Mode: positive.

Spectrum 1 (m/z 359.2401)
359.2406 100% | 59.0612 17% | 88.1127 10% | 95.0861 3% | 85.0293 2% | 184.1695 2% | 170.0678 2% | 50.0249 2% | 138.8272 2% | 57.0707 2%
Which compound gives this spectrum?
Ion formula C17H36NaO6+; adduct and structure open. This ion alone may not settle the call. It comes off at 139 s.

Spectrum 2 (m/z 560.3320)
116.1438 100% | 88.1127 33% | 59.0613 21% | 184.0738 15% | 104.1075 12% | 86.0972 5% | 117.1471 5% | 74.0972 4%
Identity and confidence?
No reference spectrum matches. Formula: undetermined. Fragments with one fitting formula: 116.1438 C7H18N+, 104.1075 C5H14NO+, 88.1127 C5H14N+, 86.0972 C5H12N+, 59.0613 C2H7N2+. It comes off at 138 s.

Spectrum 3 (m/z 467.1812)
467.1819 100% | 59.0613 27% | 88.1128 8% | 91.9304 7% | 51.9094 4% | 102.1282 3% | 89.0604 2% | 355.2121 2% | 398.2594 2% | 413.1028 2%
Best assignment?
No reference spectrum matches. Formula: undetermined. Fragments with one fitting formula: 102.1282 C6H16N+, 89.0604 C4H9O2+, 88.1128 C5H14N+, 59.0613 C2H7N2+. It comes off at 139 s.

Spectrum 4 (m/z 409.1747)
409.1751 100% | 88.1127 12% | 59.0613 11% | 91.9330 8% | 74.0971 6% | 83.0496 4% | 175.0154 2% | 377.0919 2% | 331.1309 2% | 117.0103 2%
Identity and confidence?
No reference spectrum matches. Formula: undetermined. Mass differences fit C6H6 to 331.1309. Fragments with one fitting formula: 88.1127 C5H14N+, 74.0971 C4H12N+, 59.0613 C2H7N2+. It comes off at 133 s.

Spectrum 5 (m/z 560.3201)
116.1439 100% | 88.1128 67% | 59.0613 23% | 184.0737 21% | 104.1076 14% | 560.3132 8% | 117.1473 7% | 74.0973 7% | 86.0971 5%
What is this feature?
Tentative composition C28H50NO8S+. This spectrum alone may not be enough to confirm it. It comes off at 137 s.

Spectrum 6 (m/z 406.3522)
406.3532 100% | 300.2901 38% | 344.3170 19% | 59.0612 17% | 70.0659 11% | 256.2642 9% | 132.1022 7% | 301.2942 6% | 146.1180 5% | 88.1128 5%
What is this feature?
Tentatively CCCCCCCCCCCCN(CCOCCO)CCOCCOCCO or a related isomer (C22H47NO5, [M+H]+). Likely class: Organonitrogen compounds. It comes off at 136 s.
Annotated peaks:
406.3532: precursor
344.3170: C20H42NO3+
300.2901: C18H38NO2+
256.2642: C16H34NO+
146.1180: C7H16NO2+
132.1022: C6H14NO2+
88.1128: C5H14N+
70.0659: C4H8N+
Ranked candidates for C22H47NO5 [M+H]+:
CCCCCCCCCCCCN(CCOCCO)CCOCCOCCO (0.64)
CCCCCCCCCCCCN(CCO)CCOCCOCCOCCO (0.04)
something else (0.32)

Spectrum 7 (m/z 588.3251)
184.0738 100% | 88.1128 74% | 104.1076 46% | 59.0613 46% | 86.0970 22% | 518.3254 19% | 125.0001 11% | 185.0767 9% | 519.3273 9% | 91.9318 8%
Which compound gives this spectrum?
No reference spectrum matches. Formula: undetermined. Fragments with one fitting formula: 104.1076 C5H14NO+, 88.1128 C5H14N+, 86.0970 C5H12N+, 59.0613 C2H7N2+. It comes off at 139 s.

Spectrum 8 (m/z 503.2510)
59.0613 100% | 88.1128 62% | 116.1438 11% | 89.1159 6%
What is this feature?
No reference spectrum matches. Formula: undetermined. Fragments with one fitting formula: 116.1438 C7H18N+, 88.1128 C5H14N+, 59.0613 C2H7N2+. It comes off at 136 s.

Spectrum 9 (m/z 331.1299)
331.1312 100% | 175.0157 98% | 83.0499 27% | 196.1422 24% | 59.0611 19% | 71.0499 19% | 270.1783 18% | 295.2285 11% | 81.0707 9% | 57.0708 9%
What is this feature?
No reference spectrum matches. Candidate ion formulas, none certain: C17H19N2O5+ 0.16. Fragments with one fitting formula: 81.0707 C6H9+, 59.0611 C2H7N2+, 57.0708 C4H9+. It comes off at 134 s.

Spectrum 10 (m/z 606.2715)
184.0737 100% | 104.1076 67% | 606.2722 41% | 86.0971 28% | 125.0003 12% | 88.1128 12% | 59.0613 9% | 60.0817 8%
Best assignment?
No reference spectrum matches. Formula: undetermined. Fragments with one fitting formula: 104.1076 C5H14NO+, 88.1128 C5H14N+, 86.0971 C5H12N+, 60.0817 C3H10N+, 59.0613 C2H7N2+. It comes off at 134 s.

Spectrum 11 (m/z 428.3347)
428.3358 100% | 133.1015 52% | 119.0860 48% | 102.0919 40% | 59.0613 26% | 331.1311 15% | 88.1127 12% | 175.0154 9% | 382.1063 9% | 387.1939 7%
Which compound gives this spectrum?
Tentatively CCCCCCCCCCCCN(CCOCCO)CCOCCOCCO or a related isomer (C22H47NO5, [M+Na]+). Likely class: Organonitrogen compounds. This ion alone may not settle the call. It comes off at 135 s.
Annotated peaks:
428.3358: precursor
133.1015: C10H13+
119.0860: C9H11+
102.0919: C5H12NO+
88.1127: C5H14N+

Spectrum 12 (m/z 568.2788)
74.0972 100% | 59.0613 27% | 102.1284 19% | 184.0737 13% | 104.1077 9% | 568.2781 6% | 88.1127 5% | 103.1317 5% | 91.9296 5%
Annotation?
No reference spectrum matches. Formula: undetermined. Fragments with one fitting formula: 104.1077 C5H14NO+, 102.1284 C6H16N+, 74.0972 C4H12N+, 59.0613 C2H7N2+. It comes off at 138 s.

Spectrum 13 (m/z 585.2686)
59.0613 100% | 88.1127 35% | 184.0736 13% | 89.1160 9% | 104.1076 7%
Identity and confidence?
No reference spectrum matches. Formula: undetermined. Fragments with one fitting formula: 104.1076 C5H14NO+, 88.1127 C5H14N+, 59.0613 C2H7N2+. It comes off at 137 s.

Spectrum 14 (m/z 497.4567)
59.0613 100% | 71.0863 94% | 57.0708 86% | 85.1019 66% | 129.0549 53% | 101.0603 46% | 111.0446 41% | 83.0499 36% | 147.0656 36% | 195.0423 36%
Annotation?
Ion formula C31H61O4+; adduct and structure open. It comes off at 140 s.
Annotated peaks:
147.0656: C6H11O4+
129.0549: C6H9O3+
111.0446: C6H7O2+
101.0603: C5H9O2+
85.1019: C6H13+
83.0499: C5H7O+
71.0863: C5H11+
57.0708: C4H9+

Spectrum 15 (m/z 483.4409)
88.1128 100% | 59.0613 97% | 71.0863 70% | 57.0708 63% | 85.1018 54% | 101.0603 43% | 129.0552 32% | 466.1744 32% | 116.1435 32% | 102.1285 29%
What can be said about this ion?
C30H59O4+; most likely C30H58O4 as [M+H]+. No structure assigned. Likely class: Fatty Acyls. A better scan would help confirm this. It comes off at 139 s.
Annotated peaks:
129.0552: C6H9O3+
101.0603: C5H9O2+
85.1018: C6H13+
71.0863: C5H11+
57.0708: C4H9+

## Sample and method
Organism: Homo sapiens
MS platform: Q-Exactive
Preparation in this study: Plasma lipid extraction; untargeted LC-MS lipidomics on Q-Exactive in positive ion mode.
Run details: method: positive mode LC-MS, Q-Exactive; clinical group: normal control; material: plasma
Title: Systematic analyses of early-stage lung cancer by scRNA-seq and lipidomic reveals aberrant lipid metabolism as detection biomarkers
